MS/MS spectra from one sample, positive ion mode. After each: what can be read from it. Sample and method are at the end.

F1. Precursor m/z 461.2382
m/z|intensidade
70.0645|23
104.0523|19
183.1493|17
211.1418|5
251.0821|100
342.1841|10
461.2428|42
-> Best ion formula, uncertain: C20H37N4O6S+. Retention 176 s.
Fragment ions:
70.0645: C4H8N+
104.0523: C4H10NS+
251.0821: C15H11N2O2+
342.1841: C16H28N3O3S+ (loss of C4H9NO3)
461.2428: C20H37N4O6S+ (precursor)
Ranked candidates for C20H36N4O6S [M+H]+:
CSCCC(N)C(=O)N1CCCC1C(=O)NC(CC(C)C)C(=O)NC(C(=O)O)C(C)O (in silico): 0.08
CCC(C)C(NC(=O)C1CCCN1C(=O)C(N)CCSC)C(=O)NC(C(=O)O)C(C)O (in silico): 0.05
none of these: 0.87

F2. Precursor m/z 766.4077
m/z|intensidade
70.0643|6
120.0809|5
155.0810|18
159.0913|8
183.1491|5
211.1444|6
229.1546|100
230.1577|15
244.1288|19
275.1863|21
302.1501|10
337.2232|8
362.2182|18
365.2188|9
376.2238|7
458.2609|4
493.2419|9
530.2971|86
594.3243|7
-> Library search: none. No confident formula. Fragments with one fitting formula: 159.0913 C10H11N2+, 120.0809 C8H10N+, 70.0643 C4H8N+. Retention 317 s.

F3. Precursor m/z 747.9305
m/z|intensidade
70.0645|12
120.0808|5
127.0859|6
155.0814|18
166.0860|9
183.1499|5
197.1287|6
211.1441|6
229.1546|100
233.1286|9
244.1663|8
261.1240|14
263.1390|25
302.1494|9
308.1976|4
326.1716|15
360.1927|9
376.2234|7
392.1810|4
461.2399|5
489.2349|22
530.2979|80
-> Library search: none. No confident formula. Fragments with one fitting formula: 120.0808 C8H10N+, 70.0645 C4H8N+. Retention 321 s.

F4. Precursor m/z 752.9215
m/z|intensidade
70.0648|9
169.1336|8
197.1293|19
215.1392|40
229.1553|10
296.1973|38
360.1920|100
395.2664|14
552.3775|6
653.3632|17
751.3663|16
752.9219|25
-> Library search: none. No confident formula. Fragments with one fitting formula: 169.1336 C9H17N2O+, 70.0648 C4H8N+. Retention 363 s.

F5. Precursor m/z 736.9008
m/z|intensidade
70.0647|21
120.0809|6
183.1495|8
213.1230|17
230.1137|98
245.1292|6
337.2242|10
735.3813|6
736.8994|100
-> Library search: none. No confident formula. Fragments with one fitting formula: 120.0809 C8H10N+, 70.0647 C4H8N+. Commonly read as 70.0647 (proline immonium), though other structures fit. Retention 384 s.

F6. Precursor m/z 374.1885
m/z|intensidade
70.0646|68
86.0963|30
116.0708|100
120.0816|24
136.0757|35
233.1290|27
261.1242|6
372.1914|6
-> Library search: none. No confident formula. Fragments with one fitting formula: 136.0757 C8H10NO+, 116.0708 C5H10NO2+, 86.0963 C5H12N+, 70.0646 C4H8N+. Commonly read as 136.0757 (tyrosine immonium), 86.0963 (leucine or isoleucine immonium), 70.0646 (proline immonium), though other structures fit. Retention 420 s.

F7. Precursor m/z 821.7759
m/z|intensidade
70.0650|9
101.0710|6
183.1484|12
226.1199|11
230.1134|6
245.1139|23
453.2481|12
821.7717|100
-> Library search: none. No confident formula. Fragments with one fitting formula: 101.0710 C4H9N2O+, 70.0650 C4H8N+. Commonly read as 70.0650 (proline immonium), though other structures fit. Retention 458 s.

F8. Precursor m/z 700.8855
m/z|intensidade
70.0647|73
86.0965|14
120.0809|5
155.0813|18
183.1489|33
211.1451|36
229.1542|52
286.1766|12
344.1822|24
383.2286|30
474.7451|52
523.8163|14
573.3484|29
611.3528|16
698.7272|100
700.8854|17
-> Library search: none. No confident formula. Fragments with one fitting formula: 120.0809 C8H10N+, 86.0965 C5H12N+, 70.0647 C4H8N+. Commonly read as 70.0647 (proline immonium), though other structures fit. Retention 479 s.

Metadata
Organism: Burkholderia multivorans
Mass spectrometer: impact II
Preparation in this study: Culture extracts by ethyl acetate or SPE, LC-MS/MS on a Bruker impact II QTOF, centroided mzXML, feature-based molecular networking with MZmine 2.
Strain: ATCC17616
Treatment: untreated control
Medium: LB
Time: 24 h
Extract: solid-phase extraction
Study: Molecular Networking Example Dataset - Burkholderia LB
Keywords: Burkholderia, ornibactin
